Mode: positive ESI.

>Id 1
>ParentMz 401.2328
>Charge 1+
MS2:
57.0704;9.9% [C4H9+]
80.9480;1.9%
139.1115;1.5%
167.1073;2.9%
173.0961;1.1%
184.8893;1.5%
187.1118;1.4%
201.0910;1.2%
205.1226;1.6%
215.1076;1.2%
233.1180;2.6%
285.1485;27.9% [C18H21O3+]
285.2204;12.7% [C20H29O+]
286.1526;2.6%
286.2253;1.7%
289.1799;5.2% [C18H25O3+]
313.2153;4.7% [C21H29O2+]
341.2117;100.0% [C22H29O3+]
342.2149;13.0%
345.1718;3.5%
345.2422;9.0% [C22H33O3+]
401.2310;5.4% [C24H33O5+ precursor]
Call: Ion C24H33O5+, likely [M+H]+ of C24H32O5; structure open. RT = 338 s

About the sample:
Source given for the study: environmental samples
Acquired on: Q Exactive
Preparation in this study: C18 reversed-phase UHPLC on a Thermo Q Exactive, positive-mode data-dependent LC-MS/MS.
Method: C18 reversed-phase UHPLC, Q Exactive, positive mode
Title: EMP 500 Metabolomics
